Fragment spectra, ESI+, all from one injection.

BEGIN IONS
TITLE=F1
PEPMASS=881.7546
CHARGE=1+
571.5798 7
573.6710 3
575.6741 2
577.6307 11 C40H81O+
579.6926 3
581.7538 2
597.5796 24 C38H77O4+
598.6913 3
599.6176 100 C42H79O+
600.6304 10
601.6390 11
603.7173 5
625.6451 60 C41H85O3+
626.6237 7
627.6274 16 C40H83O4+
653.6669 4
864.0203 7
END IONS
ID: C55H102NaO6+; most likely C55H102O6 as [M+Na]+. No structure assigned. A better scan would help confirm this. Estimated probability 0.86. RT = 4262 s

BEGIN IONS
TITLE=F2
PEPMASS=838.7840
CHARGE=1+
537.6161 27
551.6234 61
565.6118 100
566.3029 5
579.6426 19 C40H83O+
593.6433 5
791.7008 2
END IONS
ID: Composition C52H104NO6+; not identified further. A better scan would help confirm this. Estimated probability 0.98. RT = 4270 s

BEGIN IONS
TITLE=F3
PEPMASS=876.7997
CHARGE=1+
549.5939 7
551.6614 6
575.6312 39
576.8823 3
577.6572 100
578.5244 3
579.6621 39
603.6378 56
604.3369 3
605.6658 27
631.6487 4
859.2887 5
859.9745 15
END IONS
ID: Composition C55H106NO6+; not identified further. A better scan would help confirm this. RT = 4274 s

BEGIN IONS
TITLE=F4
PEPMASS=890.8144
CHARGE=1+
535.5776 2
563.6058 11
565.6364 2
577.6332 26 C40H81O+
589.6132 27
591.6311 100
592.5480 2
593.6189 3
603.6165 32
605.6472 26
617.6443 20
619.6425 7 C42H83O2+
631.6649 5
873.1907 4
873.9301 23
END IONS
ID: Ion formula probably C56H108NO6+. A better scan would help confirm this. Estimated probability 0.66. RT = 4274 s

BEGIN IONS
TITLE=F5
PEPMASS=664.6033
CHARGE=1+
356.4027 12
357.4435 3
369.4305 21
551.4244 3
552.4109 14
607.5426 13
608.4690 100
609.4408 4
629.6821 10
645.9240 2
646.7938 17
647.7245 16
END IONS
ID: Ion formula probably C45H78NO2+. A better scan would help confirm this. RT = 4279 s

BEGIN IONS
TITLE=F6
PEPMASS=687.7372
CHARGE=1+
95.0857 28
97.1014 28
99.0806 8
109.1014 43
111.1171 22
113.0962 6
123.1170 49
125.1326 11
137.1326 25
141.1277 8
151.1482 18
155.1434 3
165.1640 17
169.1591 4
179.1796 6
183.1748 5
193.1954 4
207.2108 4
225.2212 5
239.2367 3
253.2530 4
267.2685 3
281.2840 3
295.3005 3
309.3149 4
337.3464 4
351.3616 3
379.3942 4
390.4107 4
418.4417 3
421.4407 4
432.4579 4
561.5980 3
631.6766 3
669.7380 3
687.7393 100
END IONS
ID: By mass alone: 165.1640 C12H21+, 151.1482 C11H19+, 137.1326 C10H17+, 125.1326 C9H17+, 123.1170 C9H15+, 111.1171 C8H15+, 109.1014 C8H13+, 97.1014 C7H13+, 95.0857 C7H11+. Candidate ion formulas, none certain: C48H95O+, score 0.31. RT = 4280 s

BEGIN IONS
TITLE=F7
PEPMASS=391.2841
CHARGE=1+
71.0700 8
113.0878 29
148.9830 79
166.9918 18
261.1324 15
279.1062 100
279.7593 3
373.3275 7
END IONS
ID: Reads as siloxane background ion. A better scan would help confirm this. Estimated probability 0.93. RT = 4284 s

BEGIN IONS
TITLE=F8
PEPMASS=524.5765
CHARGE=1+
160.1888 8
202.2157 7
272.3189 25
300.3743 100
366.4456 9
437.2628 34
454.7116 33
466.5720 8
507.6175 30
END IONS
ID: Composition C35H74NO+; not identified further. A better scan would help confirm this. RT = 4286 s

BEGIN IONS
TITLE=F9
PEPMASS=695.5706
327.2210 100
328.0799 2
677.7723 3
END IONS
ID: Composition C47H76NaO2+; not identified further. A better scan would help confirm this. Much of the strong signal is not assigned to this ion. RT = 4291 s

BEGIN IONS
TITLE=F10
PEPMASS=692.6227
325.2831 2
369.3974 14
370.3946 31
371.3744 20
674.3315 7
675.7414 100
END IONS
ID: Ion formula probably C43H82NO5+. A better scan would help confirm this. Much of the strong signal is not assigned to this ion. RT = 4294 s

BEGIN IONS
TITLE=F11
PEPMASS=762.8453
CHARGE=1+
184.0736 2
268.3005 7 C18H38N+
282.3162 2
294.3161 1
296.3318 13 C20H42N+
297.3353 2
450.5047 2
478.5358 2
492.5517 5 C34H70N+
493.5542 1
506.5667 64 C35H72N+
507.5699 19
510.5621 6 C34H72NO+
511.5643 2
520.5821 3 C36H74N+
534.5986 33 C37H76N+
535.6013 11
538.5927 3 C36H76NO+
562.6295 1
594.6562 1
744.8342 20 C52H106N+ (loss of H2O)
745.8375 11
762.8445 100 C52H108NO+ precursor
END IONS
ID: [M]+ of C52H108NO; a weak lead is hexadecyl-hydroxy-dioctadecylazanium, CCCCCCCCCCCCCCCCCC[N+](O)(CCCCCCCCCCCCCCCC)CCCCCCCCCCCCCCCCCC or something close to it. Estimated probability 0.68. RT = 4299 s.
Chance of each structure for C52H108NO [M]+: hexadecyl-hydroxy-dioctadecylazanium, CCCCCCCCCCCCCCCCCC[N+](O)(CCCCCCCCCCCCCCCC)CCCCCCCCCCCCCCCCCC, p=0.68 | something else, p=0.32

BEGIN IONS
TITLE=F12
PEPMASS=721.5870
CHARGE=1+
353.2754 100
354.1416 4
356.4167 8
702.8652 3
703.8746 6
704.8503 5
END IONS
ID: Ion formula probably C49H78NaO2+. A better scan would help confirm this. Much of the strong signal is not assigned to this ion. RT = 4302 s

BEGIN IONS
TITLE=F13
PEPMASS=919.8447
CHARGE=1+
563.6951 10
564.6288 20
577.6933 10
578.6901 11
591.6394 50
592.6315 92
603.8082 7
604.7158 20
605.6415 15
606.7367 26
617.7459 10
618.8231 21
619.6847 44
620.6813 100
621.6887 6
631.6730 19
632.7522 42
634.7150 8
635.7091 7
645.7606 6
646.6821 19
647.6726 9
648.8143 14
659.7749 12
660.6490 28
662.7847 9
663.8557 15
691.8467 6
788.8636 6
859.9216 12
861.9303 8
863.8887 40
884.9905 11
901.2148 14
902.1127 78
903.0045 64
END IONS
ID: Ion formula probably C57H111N2O6+. This ion alone may not settle the call. RT = 4304 s

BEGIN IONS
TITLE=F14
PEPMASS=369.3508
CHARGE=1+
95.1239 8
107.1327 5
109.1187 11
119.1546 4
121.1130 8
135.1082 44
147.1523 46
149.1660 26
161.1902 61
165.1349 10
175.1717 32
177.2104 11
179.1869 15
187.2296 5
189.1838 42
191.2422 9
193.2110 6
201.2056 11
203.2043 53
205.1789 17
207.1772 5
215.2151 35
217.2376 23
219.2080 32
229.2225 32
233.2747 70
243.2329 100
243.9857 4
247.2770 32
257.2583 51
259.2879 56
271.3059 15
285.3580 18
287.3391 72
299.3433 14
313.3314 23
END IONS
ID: Composition C27H45+; not identified further. A better scan would help confirm this. Much of the strong signal is not assigned to this ion. RT = 4308 s

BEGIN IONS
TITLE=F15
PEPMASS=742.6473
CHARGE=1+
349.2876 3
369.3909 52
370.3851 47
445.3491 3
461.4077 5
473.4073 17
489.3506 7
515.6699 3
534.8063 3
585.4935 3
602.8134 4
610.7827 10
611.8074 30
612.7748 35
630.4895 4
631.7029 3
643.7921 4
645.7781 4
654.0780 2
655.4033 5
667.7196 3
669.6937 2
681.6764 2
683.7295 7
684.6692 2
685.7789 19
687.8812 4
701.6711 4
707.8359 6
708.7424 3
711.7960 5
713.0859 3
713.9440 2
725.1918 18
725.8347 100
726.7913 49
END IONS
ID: Ion formula probably C51H84NO2+. A better scan would help confirm this. Much of the strong signal is not assigned to this ion. RT = 4310 s

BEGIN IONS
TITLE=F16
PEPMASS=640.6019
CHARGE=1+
267.2140 6
283.2382 5
296.2603 3
339.2640 6
354.0645 5
384.2943 7
389.2365 4
394.3036 4
398.4477 5
402.4809 6
423.4828 6
453.3470 5
496.6037 4
536.5020 6
548.7767 4
550.1492 4
550.8341 10
560.4844 4
562.7321 9
563.4351 6
564.5244 11
567.1779 6
578.5609 3
580.9518 11
581.9284 5
582.6459 11
583.6764 6
585.9813 4
587.4382 5
596.4849 7
604.7869 6
605.6748 7
610.0181 6
622.5893 100 C43H76NO+ (loss of H2O)
623.5967 42
624.6843 5
END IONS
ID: Ion formula probably C43H78NO2+. Estimated probability 0.62. RT = 4311 s

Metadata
Species: Homo sapiens
MS platform: LTQ Orbitrap Velos
Study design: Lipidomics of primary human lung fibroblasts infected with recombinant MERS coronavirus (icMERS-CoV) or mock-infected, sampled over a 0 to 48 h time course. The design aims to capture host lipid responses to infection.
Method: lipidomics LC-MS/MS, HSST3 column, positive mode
Treatment: mock infection (control)
Time: 24 h
Material: primary lung fibroblasts
Data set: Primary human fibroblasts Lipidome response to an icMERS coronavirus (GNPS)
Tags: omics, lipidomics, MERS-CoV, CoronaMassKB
